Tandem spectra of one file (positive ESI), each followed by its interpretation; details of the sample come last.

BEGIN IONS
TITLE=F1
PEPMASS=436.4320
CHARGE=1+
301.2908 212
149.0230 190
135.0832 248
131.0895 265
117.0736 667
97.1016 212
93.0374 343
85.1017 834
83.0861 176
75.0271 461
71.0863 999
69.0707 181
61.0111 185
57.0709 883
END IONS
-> Low-mass fragments fit 97.1016 C7H13+, 85.1017 C6H13+, 83.0861 C6H11+. No confident formula. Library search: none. It comes off at 17.7 min. CE 30.

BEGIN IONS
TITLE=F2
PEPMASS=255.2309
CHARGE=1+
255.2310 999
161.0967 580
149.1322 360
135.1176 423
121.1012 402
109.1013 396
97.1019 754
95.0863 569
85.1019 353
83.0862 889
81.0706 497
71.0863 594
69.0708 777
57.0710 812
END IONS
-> Low-mass fragments fit 109.1013 C8H13+, 97.1019 C7H13+, 95.0863 C7H11+, 85.1019 C6H13+, 83.0862 C6H11+, 81.0706 C6H9+. No confident formula. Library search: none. It comes off at 17.7 min. CE 30.

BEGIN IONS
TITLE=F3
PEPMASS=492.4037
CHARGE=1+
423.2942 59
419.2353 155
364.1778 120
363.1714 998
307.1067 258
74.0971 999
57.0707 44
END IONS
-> Best ion formula, uncertain: C30H54NO4+. Much of the strong signal is not assigned to this ion. It comes off at 17.7 min. CE 30.

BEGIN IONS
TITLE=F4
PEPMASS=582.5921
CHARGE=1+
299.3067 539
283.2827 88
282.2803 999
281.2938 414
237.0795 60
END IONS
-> Tentatively N-[2-(hexadecanoylamino)ethyl]octadecanamide, CCCCCCCCCCCCCCCCCC(=O)NCCNC(=O)CCCCCCCCCCCCCCC or a related isomer (C36H72N2O2, [M+NH4]+). Confidence 0.64. It comes off at 17.7 min. CE 30.
Structure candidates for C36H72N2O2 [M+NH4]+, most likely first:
  N-[2-(hexadecanoylamino)ethyl]octadecanamide, CCCCCCCCCCCCCCCCCC(=O)NCCNC(=O)CCCCCCCCCCCCCCC (0.64)
  none of these (0.36)
Peak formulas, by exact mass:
  299.3067 = C18H39N2O+
  282.2803 = C18H36NO+

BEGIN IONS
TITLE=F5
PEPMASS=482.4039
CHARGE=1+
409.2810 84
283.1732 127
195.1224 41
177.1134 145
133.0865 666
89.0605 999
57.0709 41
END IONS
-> C25H56NO7+; most likely C25H52O7 as [M+NH4]+. No structure assigned. Class: Organooxygen compounds. Confidence 0.87. It comes off at 17.7 min. CE 30.
Structure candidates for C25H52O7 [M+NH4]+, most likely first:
  CCCCCCCCCCCCCOCCOCCOCCOCCOCCOCCO (0.27)
  CCCCCCCCCCCC(C)OCCOCCOCCOCCOCCOCCO (in silico) (0.08)
  none of these (0.65)
Peak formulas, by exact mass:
  195.1224 = C8H19O5+
  57.0709 = C4H9+

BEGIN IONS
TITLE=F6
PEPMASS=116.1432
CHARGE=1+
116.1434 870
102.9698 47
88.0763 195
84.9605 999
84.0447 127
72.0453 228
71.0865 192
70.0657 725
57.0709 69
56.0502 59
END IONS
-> Neutral losses: C2H7N to 71.0865. No confident formula. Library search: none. It comes off at 17.7 min. CE 30.

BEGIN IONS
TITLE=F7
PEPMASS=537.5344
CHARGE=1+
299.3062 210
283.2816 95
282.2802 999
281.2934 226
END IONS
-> Tentatively N-[2-(hexadecanoylamino)ethyl]hexadecanamide, CCCCCCCCCCCCCCCC(=O)NCCNC(=O)CCCCCCCCCCCCCCC or a related isomer (C34H68N2O2, [M+H]+). Class: Fatty Acyls. Confidence 0.68. It comes off at 17.7 min. CE 30.
Structure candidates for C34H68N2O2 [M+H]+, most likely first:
  N-[2-(hexadecanoylamino)ethyl]hexadecanamide, CCCCCCCCCCCCCCCC(=O)NCCNC(=O)CCCCCCCCCCCCCCC (0.68)
  none of these (0.32)
Peak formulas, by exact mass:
  299.3062 = C18H39N2O+
  282.2802 = C18H36NO+

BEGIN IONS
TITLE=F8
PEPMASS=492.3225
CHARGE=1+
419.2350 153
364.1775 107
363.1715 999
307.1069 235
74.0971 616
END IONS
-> Best ion formula, uncertain: C28H47NO4P+. It comes off at 17.7 min. CE 30.

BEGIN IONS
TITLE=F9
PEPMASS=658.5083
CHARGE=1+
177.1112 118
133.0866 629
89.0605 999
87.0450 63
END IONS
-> C33H72NO11+; most likely C33H68O11 as [M+NH4]+. No structure assigned. Class: Organooxygen compounds. Confidence 0.78. It comes off at 17.7 min. CE 30.
Structure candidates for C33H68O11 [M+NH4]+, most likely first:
  C13-Alcohol-10-ethoxylate, CCCCCCCCCCCCCOCCOCCOCCOCCOCCOCCOCCOCCOCCOCCO (0.23)
  CCCCCCCCCCCC(C)OCCOCCOCCOCCOCCOCCOCCOCCOCCOCCO (0.20)
  CC(C)CCCCCCCCCCOCCOCCOCCOCCOCCOCCOCCOCCOCCOCCO (0.05)
  none of these (0.52)
Peak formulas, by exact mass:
  133.0866 = C6H13O3+
  89.0605 = C4H9O2+
  87.0450 = C4H7O2+

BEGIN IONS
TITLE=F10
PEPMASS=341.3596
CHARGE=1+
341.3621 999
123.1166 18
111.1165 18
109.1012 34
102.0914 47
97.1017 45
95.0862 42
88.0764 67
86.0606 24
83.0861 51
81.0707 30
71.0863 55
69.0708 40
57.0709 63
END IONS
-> Low-mass fragments fit 109.1012 C8H13+, 102.0914 C5H12NO+, 97.1017 C7H13+, 95.0862 C7H11+, 88.0764 C4H10NO+, 86.0606 C4H8NO+, 83.0861 C6H11+. No confident formula. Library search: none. It comes off at 17.7 min. CE 30.

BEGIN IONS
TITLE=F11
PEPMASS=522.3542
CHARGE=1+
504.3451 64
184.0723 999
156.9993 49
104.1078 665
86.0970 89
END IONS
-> Ion formula C26H53NO7P+; adduct and structure open. It comes off at 17.7 min. CE 30.

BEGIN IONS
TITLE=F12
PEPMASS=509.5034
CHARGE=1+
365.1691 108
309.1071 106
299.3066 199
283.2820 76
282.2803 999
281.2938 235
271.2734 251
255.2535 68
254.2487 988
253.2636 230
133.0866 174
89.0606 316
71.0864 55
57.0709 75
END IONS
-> Likely N-[2-(tetradecanoylamino)ethyl]hexadecanamide, CCCCCCCCCCCCCCCC(=O)NCCNC(=O)CCCCCCCCCCCCC or a close isomer (C32H64N2O2, [M+H]+). Confidence 0.77. It comes off at 17.8 min. CE 30.
Structure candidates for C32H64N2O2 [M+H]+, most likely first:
  N-[2-(tetradecanoylamino)ethyl]hexadecanamide, CCCCCCCCCCCCCCCC(=O)NCCNC(=O)CCCCCCCCCCCCC (0.77)
  none of these (0.23)
Peak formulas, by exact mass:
  299.3066 = C18H39N2O+
  282.2803 = C18H36NO+
  254.2487 = C16H32NO+
  71.0864 = C5H11+
  57.0709 = C4H9+

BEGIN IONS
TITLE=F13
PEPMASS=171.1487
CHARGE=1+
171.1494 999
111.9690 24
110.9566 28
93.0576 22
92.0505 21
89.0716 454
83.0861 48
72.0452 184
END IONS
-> Tentatively 3-Cyclohexyl-1,1-dimethylurea, CN(C)C(=O)NC1CCCCC1 (C9H18N2O, [M+H]+). Confidence 0.65. It comes off at 17.8 min. CE 30.
Structure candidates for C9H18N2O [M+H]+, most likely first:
  3-Cyclohexyl-1,1-dimethylurea, CN(C)C(=O)NC1CCCCC1 (0.65)
  none of these (0.35)
Peak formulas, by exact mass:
  171.1494 = C9H19N2O+ (precursor)
  92.0505 = C6H6N+
  89.0716 = C3H9N2O+
  83.0861 = C6H11+
  72.0452 = C3H6NO+

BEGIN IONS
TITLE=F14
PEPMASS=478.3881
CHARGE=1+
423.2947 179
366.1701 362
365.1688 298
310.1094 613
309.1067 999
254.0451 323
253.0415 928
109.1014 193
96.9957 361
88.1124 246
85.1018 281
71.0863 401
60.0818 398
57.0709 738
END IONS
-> Low-mass fragments fit 109.1014 C8H13+, 88.1124 C5H14N+, 85.1018 C6H13+. No confident formula. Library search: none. It comes off at 17.8 min. CE 30.

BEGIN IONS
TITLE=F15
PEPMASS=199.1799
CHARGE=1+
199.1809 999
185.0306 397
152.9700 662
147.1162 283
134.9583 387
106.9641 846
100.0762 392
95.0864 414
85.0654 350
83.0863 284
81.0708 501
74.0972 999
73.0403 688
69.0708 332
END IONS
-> C11H23N2O+; most likely C11H22N2O as [M+H]+. No structure assigned. A better scan would help confirm this. Confidence 0.85. It comes off at 17.8 min. CE 30.
Peak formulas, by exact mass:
  199.1809 = C11H23N2O+ (precursor)
  100.0762 = C5H10NO+
  95.0864 = C7H11+
  85.0654 = C5H9O+
  83.0863 = C6H11+
  81.0708 = C6H9+
  74.0972 = C4H12N+
  73.0403 = C2H5N2O+
  69.0708 = C5H9+

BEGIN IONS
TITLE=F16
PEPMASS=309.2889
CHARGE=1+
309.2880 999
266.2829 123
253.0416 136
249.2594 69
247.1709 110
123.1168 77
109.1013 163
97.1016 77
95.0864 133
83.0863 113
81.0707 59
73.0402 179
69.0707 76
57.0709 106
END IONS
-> Low-mass fragments fit 109.1013 C8H13+, 97.1016 C7H13+, 95.0864 C7H11+, 83.0863 C6H11+, 73.0402 C2H5N2O+. No confident formula. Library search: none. It comes off at 17.8 min. CE 30.

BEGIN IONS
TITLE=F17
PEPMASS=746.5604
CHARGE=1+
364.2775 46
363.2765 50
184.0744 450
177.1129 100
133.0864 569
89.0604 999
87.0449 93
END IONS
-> Low-mass fragments fit 133.0864 C6H13O3+, 89.0604 C4H9O2+. No confident formula. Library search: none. It comes off at 17.8 min. CE 30.

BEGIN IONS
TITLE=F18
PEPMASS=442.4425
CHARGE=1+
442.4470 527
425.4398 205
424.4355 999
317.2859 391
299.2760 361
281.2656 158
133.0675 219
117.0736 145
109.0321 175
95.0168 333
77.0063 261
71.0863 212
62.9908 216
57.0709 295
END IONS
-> Neutral losses: H2O to 424.4355. Low-mass fragments fit 71.0863 C5H11+. No confident formula. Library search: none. It comes off at 17.8 min. CE 30.

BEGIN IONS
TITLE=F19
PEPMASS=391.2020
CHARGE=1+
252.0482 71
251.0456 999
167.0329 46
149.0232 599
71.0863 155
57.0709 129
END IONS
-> Likely Isodecyl diphenyl phosphate, CC(C)CCCCCCCOP(=O)(Oc1ccccc1)Oc1ccccc1 (C22H31O4P, [M+H]+). It comes off at 17.8 min. CE 30.

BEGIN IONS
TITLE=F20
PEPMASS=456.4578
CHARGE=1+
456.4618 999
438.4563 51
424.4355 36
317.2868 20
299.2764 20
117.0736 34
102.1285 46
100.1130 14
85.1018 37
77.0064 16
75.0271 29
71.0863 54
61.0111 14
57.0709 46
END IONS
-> Low-mass fragments fit 102.1285 C6H16N+, 85.1018 C6H13+. No confident formula. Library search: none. It comes off at 17.8 min. CE 30.

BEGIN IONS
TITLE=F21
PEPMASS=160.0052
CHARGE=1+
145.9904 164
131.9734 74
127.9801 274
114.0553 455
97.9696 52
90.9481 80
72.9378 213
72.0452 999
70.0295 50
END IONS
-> Reads as inorganic or metal-containing ion. Confidence 0.80. It comes off at 17.8 min. CE 30.

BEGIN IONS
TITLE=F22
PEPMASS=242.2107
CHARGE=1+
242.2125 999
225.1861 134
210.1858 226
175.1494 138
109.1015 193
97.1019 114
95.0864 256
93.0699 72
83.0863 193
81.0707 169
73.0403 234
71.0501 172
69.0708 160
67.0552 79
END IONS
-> C14H28NO2+; most likely C14H27NO2 as [M+H]+. No structure assigned. Confidence 0.73. It comes off at 17.8 min. CE 30.
Structure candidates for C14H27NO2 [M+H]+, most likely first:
  methyl (Z)-13-aminotridec-8-enoate, COC(=O)CCCCCCC=CCCCCN (0.23)
  none of these (0.77)
Peak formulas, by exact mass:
  242.2125 = C14H28NO2+ (precursor)
  225.1861 = C14H25O2+
  210.1858 = C13H24NO+
  175.1494 = C13H19+
  109.1015 = C8H13+
  97.1019 = C7H13+
  95.0864 = C7H11+
  93.0699 = C7H9+
  83.0863 = C6H11+
  81.0707 = C6H9+
  71.0501 = C4H7O+
  69.0708 = C5H9+
  67.0552 = C5H7+

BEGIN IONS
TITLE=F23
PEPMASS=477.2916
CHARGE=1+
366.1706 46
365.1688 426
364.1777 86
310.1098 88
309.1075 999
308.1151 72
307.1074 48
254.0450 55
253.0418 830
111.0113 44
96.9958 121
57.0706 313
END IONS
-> Best ion formula, uncertain: C28H43FO3P+. It comes off at 17.8 min. CE 30.

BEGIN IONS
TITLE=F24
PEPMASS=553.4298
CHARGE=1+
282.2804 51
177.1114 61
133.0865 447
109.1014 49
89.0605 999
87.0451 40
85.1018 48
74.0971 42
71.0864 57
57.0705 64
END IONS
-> C29H61O9+; most likely C29H60O9 as [M+H]+. No structure assigned. Class: Organooxygen compounds. A better scan would help confirm this. Confidence 0.92. It comes off at 17.8 min. CE 30.
Structure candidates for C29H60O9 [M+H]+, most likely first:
  CCCCCCCCCCCCCOCCOCCOCCOCCOCCOCCOCCOCCO (0.25)
  CCCCCCC(C)CCCCCOCCOCCOCCOCCOCCOCCOCCOCCO (in silico) (0.03)
  none of these (0.72)
Peak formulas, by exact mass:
  133.0865 = C6H13O3+
  109.1014 = C8H13+
  89.0605 = C4H9O2+
  87.0451 = C4H7O2+
  85.1018 = C6H13+
  71.0864 = C5H11+
  57.0705 = C4H9+

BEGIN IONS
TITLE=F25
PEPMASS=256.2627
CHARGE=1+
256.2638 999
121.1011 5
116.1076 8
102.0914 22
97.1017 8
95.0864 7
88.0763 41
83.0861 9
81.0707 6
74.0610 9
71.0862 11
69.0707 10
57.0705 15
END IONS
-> Likely Palmitamide, CCCCCCCCCCCCCCCC(N)=O or a close isomer (C16H33NO, [M+H]+). Class: Fatty Acyls. Confidence 0.87. It comes off at 17.8 min. CE 30.
Structure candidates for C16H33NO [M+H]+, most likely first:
  Palmitamide, CCCCCCCCCCCCCCCC(N)=O (0.87)
  none of these (0.13)
Peak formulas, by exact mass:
  256.2638 = C16H34NO+ (precursor)
  121.1011 = C9H13+
  116.1076 = C6H14NO+
  102.0914 = C5H12NO+
  97.1017 = C7H13+
  95.0864 = C7H11+
  88.0763 = C4H10NO+
  83.0861 = C6H11+
  81.0707 = C6H9+
  74.0610 = C3H8NO+
  71.0862 = C5H11+
  69.0707 = C5H9+
  57.0705 = C4H9+

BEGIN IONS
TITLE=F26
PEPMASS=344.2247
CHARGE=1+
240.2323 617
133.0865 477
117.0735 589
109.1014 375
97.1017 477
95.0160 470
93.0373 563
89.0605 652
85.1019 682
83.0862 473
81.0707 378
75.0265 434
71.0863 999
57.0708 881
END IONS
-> Best ion formula, uncertain: C18H34NO3S+. A better scan would help confirm this. Confidence 0.88. It comes off at 17.8 min. CE 30.
Peak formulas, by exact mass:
  240.2323 = C15H30NO+
  117.0735 = C6H13S+
  109.1014 = C8H13+
  97.1017 = C7H13+
  95.0160 = C2H7O2S+
  93.0373 = C3H9OS+
  85.1019 = C6H13+
  83.0862 = C6H11+
  81.0707 = C6H9+
  75.0265 = C3H7S+
  71.0863 = C5H11+
  57.0708 = C4H9+

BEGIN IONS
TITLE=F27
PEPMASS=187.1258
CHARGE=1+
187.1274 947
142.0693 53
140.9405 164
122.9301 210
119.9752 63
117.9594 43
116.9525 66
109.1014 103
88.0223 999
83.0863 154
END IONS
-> Tentatively 3-cyclohexyl-1,1-dimethylthiourea, CN(C)C(=S)NC1CCCCC1 (C9H18N2S, [M+H]+). Confidence 0.62. It comes off at 17.9 min. CE 30.
Structure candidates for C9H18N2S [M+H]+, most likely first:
  3-cyclohexyl-1,1-dimethylthiourea, CN(C)C(=S)NC1CCCCC1 (0.62)
  none of these (0.38)
Peak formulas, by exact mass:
  187.1274 = C9H19N2S+ (precursor)
  142.0693 = C7H12NS+
  109.1014 = C8H13+
  88.0223 = C3H6NS+
  83.0863 = C6H11+

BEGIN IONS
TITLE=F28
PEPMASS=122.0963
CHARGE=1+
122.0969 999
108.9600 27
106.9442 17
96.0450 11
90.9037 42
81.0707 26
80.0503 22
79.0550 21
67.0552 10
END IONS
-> Ion formula C8H12N+; adduct and structure open. It comes off at 17.9 min. CE 30.

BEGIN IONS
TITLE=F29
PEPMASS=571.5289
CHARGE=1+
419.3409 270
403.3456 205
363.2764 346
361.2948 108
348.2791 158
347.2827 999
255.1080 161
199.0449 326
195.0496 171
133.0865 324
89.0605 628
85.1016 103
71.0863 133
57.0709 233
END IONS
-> Low-mass fragments fit 133.0865 C6H13O3+, 89.0605 C4H9O2+, 85.1016 C6H13+, 71.0863 C5H11+. No confident formula. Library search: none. It comes off at 17.9 min. CE 30.

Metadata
Organism: Homo sapiens
MS platform: Agilent 6545 QTOF
Strain: MDA-MB-231
Extract: 80% methanol
Material: breast cancer cells
Genotype: control (empty vector)
Sample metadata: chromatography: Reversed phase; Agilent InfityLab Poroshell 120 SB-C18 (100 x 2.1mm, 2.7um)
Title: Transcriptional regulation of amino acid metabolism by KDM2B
